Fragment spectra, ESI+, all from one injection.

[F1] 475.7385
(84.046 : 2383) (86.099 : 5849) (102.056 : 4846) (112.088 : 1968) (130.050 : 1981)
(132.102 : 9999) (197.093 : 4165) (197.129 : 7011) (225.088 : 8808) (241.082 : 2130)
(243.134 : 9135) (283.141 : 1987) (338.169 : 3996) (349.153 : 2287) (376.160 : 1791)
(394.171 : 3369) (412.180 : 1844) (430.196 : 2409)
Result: By mass alone: 130.050 C5H8NO3+, 112.088 C5H10N3+. No formula scored well. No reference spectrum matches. It comes off at 199 s.

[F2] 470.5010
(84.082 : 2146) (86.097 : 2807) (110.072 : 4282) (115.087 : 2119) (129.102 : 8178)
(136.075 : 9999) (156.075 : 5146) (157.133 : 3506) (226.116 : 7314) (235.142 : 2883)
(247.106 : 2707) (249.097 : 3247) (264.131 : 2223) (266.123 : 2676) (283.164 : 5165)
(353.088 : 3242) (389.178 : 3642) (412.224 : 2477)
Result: By mass alone: 115.087 C5H11N2O+, 86.097 C5H12N+. Possible markers: 86.097 (leucine or isoleucine immonium). No formula scored well. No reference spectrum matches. It comes off at 219 s.

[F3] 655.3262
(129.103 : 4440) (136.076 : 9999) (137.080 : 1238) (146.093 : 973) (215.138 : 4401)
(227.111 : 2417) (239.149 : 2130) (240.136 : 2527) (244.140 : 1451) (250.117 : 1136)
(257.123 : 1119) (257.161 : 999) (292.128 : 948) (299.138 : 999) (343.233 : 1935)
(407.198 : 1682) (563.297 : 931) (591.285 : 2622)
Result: By mass alone: 146.093 C5H12N3O2+, 129.103 C6H13N2O+. No formula scored well. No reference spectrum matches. It comes off at 222 s.

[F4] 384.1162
(110.073 : 601) (136.062 : 2254)[C5H6N5+ protonated adenine] (162.077 : 2431) (174.090 : 1025)[C9H10N4+•] (186.090 : 601)
(188.057 : 1673)[C8H6N5O+] (192.052 : 1715)[C7H6N5O2+] (203.053 : 9999) (204.055 : 826) (206.065 : 1052)
(230.137 : 526) (234.063 : 1748)[C9H8N5O3+] (252.072 : 7597)[C8H14NO8+] (253.072 : 976) (276.077 : 601)
(325.208 : 622)
Result: [M+H]+ of C14H17N5O8, probably S-N6-succinyladenosine, O=C(O)CC(Nc1ncnc2c1ncn2C1OC(CO)C(O)C1O)C(=O)O. It comes off at 34 s.
Structure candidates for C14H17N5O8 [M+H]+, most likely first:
- S-N6-succinyladenosine, O=C(O)CC(Nc1ncnc2c1ncn2C1OC(CO)C(O)C1O)C(=O)O (72%)
- none of these (28%)

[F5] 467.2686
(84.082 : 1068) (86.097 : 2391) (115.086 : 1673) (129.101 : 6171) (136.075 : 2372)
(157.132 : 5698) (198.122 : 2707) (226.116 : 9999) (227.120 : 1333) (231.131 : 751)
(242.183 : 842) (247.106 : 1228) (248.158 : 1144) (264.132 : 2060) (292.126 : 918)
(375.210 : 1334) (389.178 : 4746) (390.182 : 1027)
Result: By mass alone: 86.097 C5H12N+, 84.082 C5H10N+. Possible markers: 86.097 (leucine or isoleucine immonium). No formula scored well. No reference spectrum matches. It comes off at 218 s.

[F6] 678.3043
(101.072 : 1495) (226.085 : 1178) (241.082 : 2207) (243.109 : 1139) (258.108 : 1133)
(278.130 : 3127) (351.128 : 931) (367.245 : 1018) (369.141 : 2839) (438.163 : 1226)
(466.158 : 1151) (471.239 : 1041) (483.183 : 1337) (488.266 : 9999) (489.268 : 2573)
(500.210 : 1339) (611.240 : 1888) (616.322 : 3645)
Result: By mass alone: 101.072 C4H9N2O+. No formula scored well. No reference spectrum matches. It comes off at 198 s.

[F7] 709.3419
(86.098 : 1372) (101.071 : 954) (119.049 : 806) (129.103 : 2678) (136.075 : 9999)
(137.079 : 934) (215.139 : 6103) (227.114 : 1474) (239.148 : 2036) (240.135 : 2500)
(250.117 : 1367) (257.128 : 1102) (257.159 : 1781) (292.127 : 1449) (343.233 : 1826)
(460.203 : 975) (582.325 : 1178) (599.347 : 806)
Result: By mass alone: 129.103 C6H13N2O+. No formula scored well. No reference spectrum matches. It comes off at 221 s.

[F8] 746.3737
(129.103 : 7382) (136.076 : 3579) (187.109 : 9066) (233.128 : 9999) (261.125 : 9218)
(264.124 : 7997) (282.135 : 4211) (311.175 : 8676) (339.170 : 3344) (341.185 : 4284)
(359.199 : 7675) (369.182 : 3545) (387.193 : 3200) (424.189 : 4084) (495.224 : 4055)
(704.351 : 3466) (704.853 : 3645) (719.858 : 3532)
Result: By mass alone: 129.103 C6H13N2O+. No formula scored well. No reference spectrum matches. It comes off at 241 s.

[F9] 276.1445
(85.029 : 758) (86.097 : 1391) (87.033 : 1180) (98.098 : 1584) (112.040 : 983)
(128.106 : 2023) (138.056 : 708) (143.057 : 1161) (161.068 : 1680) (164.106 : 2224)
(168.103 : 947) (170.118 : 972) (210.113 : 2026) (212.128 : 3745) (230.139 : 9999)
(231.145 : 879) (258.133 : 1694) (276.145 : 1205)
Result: Composition C12H22NO6+; not identified further. It comes off at 20 s.

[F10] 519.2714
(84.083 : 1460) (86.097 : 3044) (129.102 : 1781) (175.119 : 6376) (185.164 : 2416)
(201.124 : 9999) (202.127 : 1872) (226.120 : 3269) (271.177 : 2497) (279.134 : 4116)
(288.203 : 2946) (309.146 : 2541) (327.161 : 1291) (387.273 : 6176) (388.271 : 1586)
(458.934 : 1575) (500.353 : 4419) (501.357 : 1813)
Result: By mass alone: 86.097 C5H12N+. Possible markers: 86.097 (leucine or isoleucine immonium). No formula scored well. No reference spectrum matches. It comes off at 235 s.

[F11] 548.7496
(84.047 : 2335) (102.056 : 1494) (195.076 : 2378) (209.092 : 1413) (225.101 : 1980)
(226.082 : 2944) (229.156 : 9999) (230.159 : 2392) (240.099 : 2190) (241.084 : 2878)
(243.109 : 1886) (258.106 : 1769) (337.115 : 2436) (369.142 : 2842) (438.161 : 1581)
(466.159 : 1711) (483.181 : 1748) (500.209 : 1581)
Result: By mass alone: 102.056 C4H8NO2+. No formula scored well. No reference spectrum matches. It comes off at 194 s.

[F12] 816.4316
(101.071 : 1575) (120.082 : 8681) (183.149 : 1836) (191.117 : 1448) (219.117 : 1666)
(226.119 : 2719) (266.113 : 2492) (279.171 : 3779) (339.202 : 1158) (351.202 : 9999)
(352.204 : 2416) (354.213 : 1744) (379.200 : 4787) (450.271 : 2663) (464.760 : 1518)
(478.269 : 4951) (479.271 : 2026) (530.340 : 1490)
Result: By mass alone: 120.082 C8H10N+, 101.071 C4H9N2O+. Possible markers: 120.082 (phenylalanine immonium). No formula scored well. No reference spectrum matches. It comes off at 258 s.

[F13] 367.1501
(118.066 : 447)[C8H8N+] (130.064 : 470) (132.081 : 418)[C9H10N+] (144.082 : 1456)[C10H10N+] (146.060 : 3696)[C9H8NO+]
(147.065 : 480) (156.082 : 699)[C11H10N+] (159.091 : 413) (170.061 : 809)[C11H8NO+] (188.071 : 9999)[C11H10NO2+]
(189.074 : 1021) (202.087 : 434)[C12H12NO2+] (230.081 : 3410) (332.113 : 476) (350.123 : 1216)
(365.105 : 665)
Result: [M+H]+ of C17H22N2O7; a weak lead is 1-beta-D-Glucopyranosyl-L-tryptophan, NC(Cc1cn(C2OC(CO)C(O)C(O)C2O)c2ccccc12)C(=O)O or something close to it. It comes off at 27 s.
Structure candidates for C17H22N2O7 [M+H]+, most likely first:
- Tryptophan 2-C-mannoside, NC(Cc1c(C2OC(CO)C(O)C(O)C2O)[nH]c2ccccc12)C(=O)O (29%)
- 1-beta-D-Glucopyranosyl-L-tryptophan, NC(Cc1cn(C2OC(CO)C(O)C(O)C2O)c2ccccc12)C(=O)O (9%)
- NC(Cc1c[nH]c2ccccc12)C(=O)OC1C(O)OC(CO)C(O)C1O (4%)
- none of these (58%)

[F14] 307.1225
(100.992 : 1476) (122.072 : 9999)[C6H8N3+] (123.073 : 754) (128.988 : 1515)[C4H3NO2S+•] (144.048 : 4531)[C6H10NOS+]
(144.101 : 865) (146.997 : 1620) (156.101 : 688) (164.082 : 4819)[C8H10N3O+] (165.006 : 1383)
(165.084 : 695) (173.012 : 911) (183.019 : 1240) (191.024 : 1960) (214.108 : 1069)
(232.114 : 754) (270.132 : 3764) (271.137 : 970)
Result: Best ion formula, uncertain: C14H19N4O2S+. It comes off at 24 s.
Structure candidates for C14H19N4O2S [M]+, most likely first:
- CC(=O)OCCc1sc[n+](Cc2cnc(C)nc2N)c1C (13%)
- CC(=O)Nc1ccc(C[n+]2csc(CCO)c2C)c(N)n1 (9%)
- none of these (78%)

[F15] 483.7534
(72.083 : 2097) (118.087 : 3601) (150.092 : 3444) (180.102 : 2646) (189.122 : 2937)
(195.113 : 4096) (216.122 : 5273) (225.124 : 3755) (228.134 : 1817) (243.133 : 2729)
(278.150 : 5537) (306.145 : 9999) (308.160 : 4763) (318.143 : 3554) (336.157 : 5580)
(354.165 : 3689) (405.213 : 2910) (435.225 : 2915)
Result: By mass alone: 150.092 C9H12NO+, 118.087 C5H12NO2+. No formula scored well. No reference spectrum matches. It comes off at 197 s.

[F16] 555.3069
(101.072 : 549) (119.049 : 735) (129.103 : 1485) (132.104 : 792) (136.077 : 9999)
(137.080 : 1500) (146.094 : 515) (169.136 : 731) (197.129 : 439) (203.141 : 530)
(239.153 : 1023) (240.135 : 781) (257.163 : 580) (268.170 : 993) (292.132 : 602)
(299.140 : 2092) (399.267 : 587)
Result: By mass alone: 136.077 C8H10NO+, 129.103 C6H13N2O+. Possible markers: 136.077 (tyrosine immonium). No formula scored well. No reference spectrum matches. It comes off at 211 s.

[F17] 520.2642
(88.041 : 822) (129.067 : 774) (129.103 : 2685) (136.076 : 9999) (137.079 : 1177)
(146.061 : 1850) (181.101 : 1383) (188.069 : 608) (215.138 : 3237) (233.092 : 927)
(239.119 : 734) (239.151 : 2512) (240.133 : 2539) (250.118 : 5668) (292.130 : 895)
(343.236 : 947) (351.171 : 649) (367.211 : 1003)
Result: By mass alone: 136.076 C8H10NO+, 129.103 C6H13N2O+, 129.067 C5H9N2O2+. Possible markers: 136.076 (tyrosine immonium). No formula scored well. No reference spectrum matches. It comes off at 179 s.

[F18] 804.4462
(201.123 : 1362) (211.107 : 1116) (228.135 : 9999)[C10H18N3O3+] (229.137 : 1066) (327.203 : 4082)
(361.170 : 1135) (428.251 : 2737) (460.239 : 1156) (478.251 : 1372) (497.272 : 1671)
(577.318 : 1191)[C19H45N8O12+] (580.308 : 1042)[C21H42N9O10+] (598.320 : 1456) (616.329 : 1117)[C21H46N9O12+] (669.355 : 1363)[C26H51N7O13+•]
(687.369 : 1881)[C29H51N8O11+] (688.368 : 1146) (804.445 : 4814)[precursor]
Result: Ion C34H62N9O13+, likely [M+H]+ of C34H61N9O13; structure open. It comes off at 196 s.
Structure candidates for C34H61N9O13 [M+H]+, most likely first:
- CC(NC(=O)C(NC(=O)C(CO)NC(=O)C(NC(=O)C(NC(=O)C(CCC(N)=O)NC(=O)C(N)C(C)C)C(C)C)C(C)O)C(C)O)C(=O)NC(C(=O)O)C(C)C (in silico) (13%)
- none of these (87%)

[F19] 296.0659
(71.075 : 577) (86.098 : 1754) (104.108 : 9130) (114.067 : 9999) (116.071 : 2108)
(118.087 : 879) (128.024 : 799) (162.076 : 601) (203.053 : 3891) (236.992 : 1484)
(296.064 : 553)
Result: Best ion formula, uncertain: C8H20KNO6P+. This scan alone may not settle the call. It comes off at 15 s.

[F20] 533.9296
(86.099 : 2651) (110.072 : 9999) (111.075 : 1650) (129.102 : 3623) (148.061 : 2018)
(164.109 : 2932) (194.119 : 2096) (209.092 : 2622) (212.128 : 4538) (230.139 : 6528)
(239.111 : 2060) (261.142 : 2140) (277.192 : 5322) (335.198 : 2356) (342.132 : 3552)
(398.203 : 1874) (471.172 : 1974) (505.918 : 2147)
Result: By mass alone: 110.072 C5H8N3+. Possible markers: 110.072 (histidine immonium). No formula scored well. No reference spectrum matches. It comes off at 193 s.

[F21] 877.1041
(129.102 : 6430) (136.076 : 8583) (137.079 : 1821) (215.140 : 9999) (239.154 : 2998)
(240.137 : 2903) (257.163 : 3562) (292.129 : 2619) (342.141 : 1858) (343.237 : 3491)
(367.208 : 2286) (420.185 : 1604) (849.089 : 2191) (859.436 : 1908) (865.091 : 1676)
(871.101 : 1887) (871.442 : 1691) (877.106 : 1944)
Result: By mass alone: 136.076 C8H10NO+. Possible markers: 136.076 (tyrosine immonium). No formula scored well. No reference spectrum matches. It comes off at 238 s.

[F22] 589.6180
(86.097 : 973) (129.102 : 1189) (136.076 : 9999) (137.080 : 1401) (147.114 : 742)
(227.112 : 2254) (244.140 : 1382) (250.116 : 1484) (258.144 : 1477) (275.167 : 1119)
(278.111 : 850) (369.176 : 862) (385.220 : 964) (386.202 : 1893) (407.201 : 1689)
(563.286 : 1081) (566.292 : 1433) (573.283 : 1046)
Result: By mass alone: 147.114 C6H15N2O2+, 129.102 C6H13N2O+, 86.097 C5H12N+. No formula scored well. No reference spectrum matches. It comes off at 212 s.

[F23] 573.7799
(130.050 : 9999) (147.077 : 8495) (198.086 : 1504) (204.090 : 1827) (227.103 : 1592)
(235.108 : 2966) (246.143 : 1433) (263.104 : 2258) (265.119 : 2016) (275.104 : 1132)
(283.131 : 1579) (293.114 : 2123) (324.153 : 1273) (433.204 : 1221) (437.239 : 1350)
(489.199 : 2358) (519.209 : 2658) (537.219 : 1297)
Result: By mass alone: 147.077 C5H11N2O3+, 130.050 C5H8NO3+. No formula scored well. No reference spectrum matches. It comes off at 199 s.

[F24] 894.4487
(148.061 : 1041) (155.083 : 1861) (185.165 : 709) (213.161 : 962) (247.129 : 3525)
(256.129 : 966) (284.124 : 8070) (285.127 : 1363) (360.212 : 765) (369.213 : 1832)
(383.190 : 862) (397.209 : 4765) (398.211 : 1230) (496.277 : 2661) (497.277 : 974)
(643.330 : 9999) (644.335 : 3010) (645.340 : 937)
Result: By mass alone: 155.083 C7H11N2O2+. No formula scored well. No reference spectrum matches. It comes off at 240 s.

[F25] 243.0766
(170.061 : 2044)[C11H8NO+ (loss of C2H3NO2)] (179.062 : 446) (180.066 : 435) (197.071 : 9999)[C12H9N2O+ (loss of CH2O2)] (198.073 : 520)
(215.082 : 5673)[C12H11N2O2+ (loss of CO)] (216.086 : 729)
Result: Best ion formula, uncertain: C13H11N2O3+. Another ion of the same compound would help confirm this. It comes off at 117 s.

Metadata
Source given for the study: food metagenome
MS platform: maXis
Study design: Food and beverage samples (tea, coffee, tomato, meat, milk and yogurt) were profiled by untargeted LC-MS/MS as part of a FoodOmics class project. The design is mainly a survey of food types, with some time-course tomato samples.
Run details: extract: ethanol; material: yogurt; method: C18 reversed-phase UHPLC, maXis Impact, positive mode
Study: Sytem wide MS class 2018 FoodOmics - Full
